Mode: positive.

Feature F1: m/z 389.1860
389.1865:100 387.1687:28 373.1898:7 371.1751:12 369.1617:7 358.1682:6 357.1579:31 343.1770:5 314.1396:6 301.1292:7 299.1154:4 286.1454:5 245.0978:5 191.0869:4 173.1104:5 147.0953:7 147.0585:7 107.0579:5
Best ion formula, uncertain: C24H25N2O3+. A better scan would help confirm this. RT = 3.8 min

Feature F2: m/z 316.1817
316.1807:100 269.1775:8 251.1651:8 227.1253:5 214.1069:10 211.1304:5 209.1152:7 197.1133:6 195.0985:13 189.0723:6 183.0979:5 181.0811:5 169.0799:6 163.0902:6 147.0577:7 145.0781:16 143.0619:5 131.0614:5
Unknown. RT = 3.8 min

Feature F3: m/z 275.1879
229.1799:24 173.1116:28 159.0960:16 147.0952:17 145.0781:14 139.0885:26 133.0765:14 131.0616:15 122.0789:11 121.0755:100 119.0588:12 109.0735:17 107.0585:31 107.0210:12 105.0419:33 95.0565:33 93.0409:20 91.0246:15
Not annotated. RT = 3.9 min

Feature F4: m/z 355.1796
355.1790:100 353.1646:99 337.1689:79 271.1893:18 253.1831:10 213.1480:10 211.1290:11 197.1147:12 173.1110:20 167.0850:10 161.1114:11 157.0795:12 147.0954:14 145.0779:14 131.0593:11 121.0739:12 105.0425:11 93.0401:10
Mass differences fit H2O to 337.1689. RT = 4.0 min

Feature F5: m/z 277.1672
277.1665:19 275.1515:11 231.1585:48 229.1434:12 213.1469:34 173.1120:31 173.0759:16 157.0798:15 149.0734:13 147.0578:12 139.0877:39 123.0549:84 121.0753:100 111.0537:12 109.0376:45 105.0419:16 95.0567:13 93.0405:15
By mass alone: 123.0549 C6H7N2O+. RT = 4.0 min

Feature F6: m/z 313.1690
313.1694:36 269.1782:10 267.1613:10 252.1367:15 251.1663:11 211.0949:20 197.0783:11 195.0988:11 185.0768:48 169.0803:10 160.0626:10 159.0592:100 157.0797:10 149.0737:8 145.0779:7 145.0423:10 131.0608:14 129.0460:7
Mass differences fit CO2 to 269.1782. By mass alone: 131.0608 C8H7N2+. RT = 4.0 min

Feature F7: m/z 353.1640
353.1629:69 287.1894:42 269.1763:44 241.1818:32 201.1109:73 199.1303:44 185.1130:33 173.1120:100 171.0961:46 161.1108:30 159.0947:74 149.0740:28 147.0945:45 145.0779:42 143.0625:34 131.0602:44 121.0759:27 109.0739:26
By mass alone: 131.0602 C8H7N2+, 121.0759 C7H9N2+. RT = 4.0 min

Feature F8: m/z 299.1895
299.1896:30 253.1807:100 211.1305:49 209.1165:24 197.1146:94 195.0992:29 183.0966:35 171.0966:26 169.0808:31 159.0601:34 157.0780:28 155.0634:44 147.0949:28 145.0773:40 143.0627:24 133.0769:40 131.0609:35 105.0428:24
No annotation. RT = 4.0 min

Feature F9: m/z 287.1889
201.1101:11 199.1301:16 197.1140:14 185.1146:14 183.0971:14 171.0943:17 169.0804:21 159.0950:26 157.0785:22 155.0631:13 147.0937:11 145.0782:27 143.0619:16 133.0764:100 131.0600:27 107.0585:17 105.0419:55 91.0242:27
No confident match or formula. RT = 4.1 min

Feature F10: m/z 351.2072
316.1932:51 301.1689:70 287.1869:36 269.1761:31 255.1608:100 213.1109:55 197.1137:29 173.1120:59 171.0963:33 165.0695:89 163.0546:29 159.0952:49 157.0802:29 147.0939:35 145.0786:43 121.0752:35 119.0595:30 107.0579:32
Best ion formula, uncertain: C22H27N2O2+. A better scan would help confirm this. Much of the strong signal is not assigned to this ion. RT = 4.1 min

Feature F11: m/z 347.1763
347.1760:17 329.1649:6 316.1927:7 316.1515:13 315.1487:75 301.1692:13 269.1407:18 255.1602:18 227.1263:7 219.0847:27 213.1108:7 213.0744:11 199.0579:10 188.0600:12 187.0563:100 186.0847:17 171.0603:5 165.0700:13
Mass differences fit CH4O to 315.1487, CH2O2 to 301.1692. By mass alone: 165.0700 C13H9+. RT = 4.1 min

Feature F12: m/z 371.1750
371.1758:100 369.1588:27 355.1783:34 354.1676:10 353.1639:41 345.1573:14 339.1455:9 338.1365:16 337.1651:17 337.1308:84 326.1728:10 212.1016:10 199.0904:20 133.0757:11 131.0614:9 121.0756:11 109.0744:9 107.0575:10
Mass differences fit H2O to 353.1639. By mass alone: 121.0756 C7H9N2+. RT = 4.1 min

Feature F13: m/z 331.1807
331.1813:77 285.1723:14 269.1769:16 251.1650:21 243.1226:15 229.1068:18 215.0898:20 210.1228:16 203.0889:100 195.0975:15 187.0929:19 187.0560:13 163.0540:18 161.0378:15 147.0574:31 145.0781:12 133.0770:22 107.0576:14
Not annotated. RT = 4.1 min

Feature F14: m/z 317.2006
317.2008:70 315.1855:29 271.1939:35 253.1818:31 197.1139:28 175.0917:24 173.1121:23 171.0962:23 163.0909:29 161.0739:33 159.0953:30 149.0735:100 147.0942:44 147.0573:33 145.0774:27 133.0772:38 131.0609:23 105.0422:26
Mass differences fit CH2O2 to 271.1939. By mass alone: 131.0609 C8H7N2+. RT = 4.2 min

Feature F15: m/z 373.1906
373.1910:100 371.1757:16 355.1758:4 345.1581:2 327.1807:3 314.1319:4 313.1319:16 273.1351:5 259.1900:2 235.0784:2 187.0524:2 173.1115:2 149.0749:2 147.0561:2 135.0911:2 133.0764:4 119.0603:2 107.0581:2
Mass differences fit C2H4 to 345.1581. By mass alone: 119.0603 C7H7N2+. RT = 4.2 min

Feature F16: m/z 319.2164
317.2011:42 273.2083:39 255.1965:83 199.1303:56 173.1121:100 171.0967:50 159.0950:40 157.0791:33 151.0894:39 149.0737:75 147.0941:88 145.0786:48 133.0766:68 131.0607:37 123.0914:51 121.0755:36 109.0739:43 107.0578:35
By mass alone: 131.0607 C8H7N2+, 123.0914 C7H11N2+. RT = 4.3 min

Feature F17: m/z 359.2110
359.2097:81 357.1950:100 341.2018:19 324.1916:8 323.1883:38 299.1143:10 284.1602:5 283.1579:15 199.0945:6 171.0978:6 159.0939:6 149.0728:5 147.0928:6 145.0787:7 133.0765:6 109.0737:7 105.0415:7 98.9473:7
Mass differences fit 2 H2O to 323.1883. RT = 4.3 min

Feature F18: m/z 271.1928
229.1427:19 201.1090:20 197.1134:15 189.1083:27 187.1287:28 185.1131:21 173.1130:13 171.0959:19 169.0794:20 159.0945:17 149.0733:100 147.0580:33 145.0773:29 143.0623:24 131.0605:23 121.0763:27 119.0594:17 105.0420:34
By mass alone: 131.0605 C8H7N2+, 121.0763 C7H9N2+. RT = 4.4 min

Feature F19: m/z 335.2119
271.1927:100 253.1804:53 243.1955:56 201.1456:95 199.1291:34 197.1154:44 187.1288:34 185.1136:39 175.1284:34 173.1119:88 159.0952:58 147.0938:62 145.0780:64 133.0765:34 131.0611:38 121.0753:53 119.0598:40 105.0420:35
No annotation. RT = 4.4 min

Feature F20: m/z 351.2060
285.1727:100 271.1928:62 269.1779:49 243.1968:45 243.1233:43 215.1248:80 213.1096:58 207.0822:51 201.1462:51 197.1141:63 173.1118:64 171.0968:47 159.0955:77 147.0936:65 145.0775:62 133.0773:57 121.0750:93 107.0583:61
Ion C22H27N2O2+, likely [M+H]+ of C22H26N2O2; structure open. Much of the strong signal is not assigned to this ion. RT = 4.4 min

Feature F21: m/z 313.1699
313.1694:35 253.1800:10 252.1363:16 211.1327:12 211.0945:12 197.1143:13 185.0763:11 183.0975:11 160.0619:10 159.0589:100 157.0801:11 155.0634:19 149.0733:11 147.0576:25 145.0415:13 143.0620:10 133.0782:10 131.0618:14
Not annotated. RT = 4.5 min

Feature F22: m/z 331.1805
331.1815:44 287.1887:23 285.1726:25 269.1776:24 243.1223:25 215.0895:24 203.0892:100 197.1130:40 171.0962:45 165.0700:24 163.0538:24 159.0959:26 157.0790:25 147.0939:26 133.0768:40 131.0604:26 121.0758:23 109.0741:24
By mass alone: 165.0700 C13H9+, 131.0604 C8H7N2+, 121.0758 C7H9N2+. RT = 4.5 min

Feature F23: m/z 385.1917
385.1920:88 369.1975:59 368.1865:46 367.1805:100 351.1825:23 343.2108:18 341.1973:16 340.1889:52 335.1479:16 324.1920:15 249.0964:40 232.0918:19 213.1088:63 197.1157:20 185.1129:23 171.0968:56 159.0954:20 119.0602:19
Best ion formula, uncertain: C25H25N2O2+. Much of the strong signal is not assigned to this ion. RT = 4.6 min

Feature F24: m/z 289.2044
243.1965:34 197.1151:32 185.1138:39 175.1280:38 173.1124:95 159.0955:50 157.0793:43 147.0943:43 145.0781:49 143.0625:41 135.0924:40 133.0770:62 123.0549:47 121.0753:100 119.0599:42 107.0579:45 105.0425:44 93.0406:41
Unassigned. RT = 4.7 min

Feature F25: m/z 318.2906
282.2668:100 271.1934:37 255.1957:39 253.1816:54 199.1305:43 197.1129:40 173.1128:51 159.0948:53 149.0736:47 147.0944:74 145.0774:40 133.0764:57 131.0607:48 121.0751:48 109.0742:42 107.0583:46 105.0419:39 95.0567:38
Not annotated. RT = 4.7 min

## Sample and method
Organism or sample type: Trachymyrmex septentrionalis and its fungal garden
MS platform: impact HD
Sample metadata: material: fungus garden; extract: dichloromethane:methanol 2:1; latitude and longitude as deposited: 34.61 N, 78.62 W
Dataset: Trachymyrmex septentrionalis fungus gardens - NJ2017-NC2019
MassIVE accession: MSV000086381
